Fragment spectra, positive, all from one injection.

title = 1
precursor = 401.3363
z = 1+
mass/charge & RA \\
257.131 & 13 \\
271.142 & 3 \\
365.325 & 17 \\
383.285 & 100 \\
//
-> Ion formula probably C22H45N2O4+. A better scan would help confirm this. Much of the strong signal is not assigned to this ion. RT = 31.4 min

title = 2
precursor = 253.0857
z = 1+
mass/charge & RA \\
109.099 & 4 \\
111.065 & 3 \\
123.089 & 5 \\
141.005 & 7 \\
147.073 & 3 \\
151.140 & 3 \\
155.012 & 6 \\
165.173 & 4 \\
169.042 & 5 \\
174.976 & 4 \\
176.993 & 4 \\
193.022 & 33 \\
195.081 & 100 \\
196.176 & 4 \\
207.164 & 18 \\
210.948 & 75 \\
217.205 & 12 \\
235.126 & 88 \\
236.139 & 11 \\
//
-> Ion formula probably C16H13O3+. Much of the strong signal is not assigned to this ion. RT = 32.8 min

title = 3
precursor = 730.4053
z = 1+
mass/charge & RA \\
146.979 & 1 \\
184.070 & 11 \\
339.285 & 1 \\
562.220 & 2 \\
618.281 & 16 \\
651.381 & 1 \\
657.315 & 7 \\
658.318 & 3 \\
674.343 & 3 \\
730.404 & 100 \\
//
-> Losses from the precursor: C4H8 to 674.343. Formula candidates: C38H62NNaO9P+ (score 0.10, explains 90%). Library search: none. RT = 34.5 min

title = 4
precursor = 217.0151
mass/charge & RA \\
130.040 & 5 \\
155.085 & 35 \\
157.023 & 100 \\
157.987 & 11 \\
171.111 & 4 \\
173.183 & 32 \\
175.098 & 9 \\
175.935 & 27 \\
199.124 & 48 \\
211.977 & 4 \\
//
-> Formula: undetermined. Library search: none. RT = 32.5 min

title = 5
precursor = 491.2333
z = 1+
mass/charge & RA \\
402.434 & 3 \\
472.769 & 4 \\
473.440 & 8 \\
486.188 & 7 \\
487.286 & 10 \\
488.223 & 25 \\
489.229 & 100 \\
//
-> Ion formula probably C32H31N2O3+. A better scan would help confirm this. RT = 31.9 min

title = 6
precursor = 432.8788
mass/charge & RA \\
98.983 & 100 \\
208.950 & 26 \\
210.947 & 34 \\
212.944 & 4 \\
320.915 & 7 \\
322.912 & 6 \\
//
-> Likely inorganic or metal-containing ion. Confidence 0.80. RT = 33.5 min

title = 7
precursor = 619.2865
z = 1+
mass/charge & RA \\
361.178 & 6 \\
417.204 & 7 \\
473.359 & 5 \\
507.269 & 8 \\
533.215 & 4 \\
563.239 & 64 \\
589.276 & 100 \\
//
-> Losses from the precursor: CH2O to 589.276. Formula candidates: C29H48O12P+ (score 0.51, explains 87%); C27H49NaO12P+ (score 0.29, explains 87%); C31H43N2O11+ (score 0.16, explains 84%). The first would be C29H47O12P as [M+H]+. Assuming C29H48O12P+: main product ions: 589.276 C28H46O11P+, 507.269 C24H44O9P+, 417.204 C20H34O7P+, 361.178 C17H30O6P+. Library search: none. RT = 34.3 min

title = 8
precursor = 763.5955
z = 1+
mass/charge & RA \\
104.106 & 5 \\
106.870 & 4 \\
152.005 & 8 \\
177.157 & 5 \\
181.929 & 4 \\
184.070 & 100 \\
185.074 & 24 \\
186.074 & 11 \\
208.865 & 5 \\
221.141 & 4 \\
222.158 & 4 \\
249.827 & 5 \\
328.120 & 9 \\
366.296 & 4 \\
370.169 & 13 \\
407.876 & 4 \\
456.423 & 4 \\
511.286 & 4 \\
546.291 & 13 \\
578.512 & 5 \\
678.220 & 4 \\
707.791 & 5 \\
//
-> The ion is C41H84N2O8P+. RT = 34.2 min

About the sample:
Sample origin: Homo sapiens
Mass spectrometer: LTQ Orbitrap Velos
Run details: time: 12 h; method: lipidomics LC-MS/MS, positive mode, C18 column, LTQ Orbitrap Velos; strain: Calu-3; treatment: mock infection; extract: MPLEx chloroform/methanol, organic phase (lipids); material: cultured lung cells, lipid extract
Data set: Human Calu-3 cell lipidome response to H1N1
